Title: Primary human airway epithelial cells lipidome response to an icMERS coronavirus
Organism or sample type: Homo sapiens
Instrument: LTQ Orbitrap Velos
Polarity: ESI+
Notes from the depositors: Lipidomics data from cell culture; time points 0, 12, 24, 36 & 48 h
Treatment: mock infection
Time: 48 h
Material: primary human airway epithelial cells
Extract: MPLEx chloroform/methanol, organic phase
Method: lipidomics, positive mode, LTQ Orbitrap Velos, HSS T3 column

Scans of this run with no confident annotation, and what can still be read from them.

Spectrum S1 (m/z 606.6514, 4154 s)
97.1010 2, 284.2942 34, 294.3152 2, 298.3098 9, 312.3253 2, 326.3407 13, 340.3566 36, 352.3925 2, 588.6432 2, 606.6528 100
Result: Tentative composition C41H84NO+. (p = 0.67).
Annotated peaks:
  97.1010 C7H13+
  284.2942 C18H38NO+
  294.3152 C20H40N+
  298.3098 C19H40NO+
  312.3253 C20H42NO+
  326.3407 C21H44NO+
  340.3566 C22H46NO+
  352.3925 C24H50N+
  588.6432 C41H82N+
  606.6528 C41H84NO+ (precursor)
Chance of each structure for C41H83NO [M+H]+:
  CCCCCCCCCCCCCCCCCCCCCC(=O)NCCCCCCCCCCCCCCCCCCC (in silico), p=0.07
  CCCCCCCCCCCCCCCCCCCCCCCNC(=O)CCCCCCCCCCCCCCCCC (in silico), p=0.05
  other, p=0.88

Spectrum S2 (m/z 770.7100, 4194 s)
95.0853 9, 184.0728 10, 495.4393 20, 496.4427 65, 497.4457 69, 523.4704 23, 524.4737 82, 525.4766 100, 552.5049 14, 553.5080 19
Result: By mass alone: 95.0853 C7H11+.

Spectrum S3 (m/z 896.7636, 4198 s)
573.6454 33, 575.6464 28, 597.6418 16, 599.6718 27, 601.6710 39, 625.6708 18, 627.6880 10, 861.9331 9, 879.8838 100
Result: Tentative composition C57H102NO6+.

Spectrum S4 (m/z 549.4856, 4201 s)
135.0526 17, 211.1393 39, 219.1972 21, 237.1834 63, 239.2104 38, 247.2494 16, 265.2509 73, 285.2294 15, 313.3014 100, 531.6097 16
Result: Ion formula C35H65O4+; adduct and structure open. This scan alone may not settle the call.

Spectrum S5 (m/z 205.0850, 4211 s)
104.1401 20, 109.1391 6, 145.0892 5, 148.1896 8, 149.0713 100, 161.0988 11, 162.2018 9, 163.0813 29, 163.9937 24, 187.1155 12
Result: Tentative composition C12H13O3+. This scan alone may not settle the call. Some main peaks are unassigned, so the spectrum may be mixed.

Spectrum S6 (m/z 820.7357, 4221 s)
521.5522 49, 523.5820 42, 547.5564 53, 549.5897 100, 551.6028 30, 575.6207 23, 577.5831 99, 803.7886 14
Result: Ion formula C51H98NO6+; adduct and structure open. This scan alone may not settle the call.

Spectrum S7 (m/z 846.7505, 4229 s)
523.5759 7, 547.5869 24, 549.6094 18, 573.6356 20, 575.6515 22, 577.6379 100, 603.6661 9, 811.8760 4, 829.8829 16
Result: Ion formula C53H100NO6+; adduct and structure open. This scan alone may not settle the call.

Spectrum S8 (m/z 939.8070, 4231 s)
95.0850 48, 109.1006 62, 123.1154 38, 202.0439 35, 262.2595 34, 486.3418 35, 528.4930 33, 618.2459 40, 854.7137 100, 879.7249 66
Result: By mass alone: 109.1006 C8H13+, 95.0850 C7H11+.
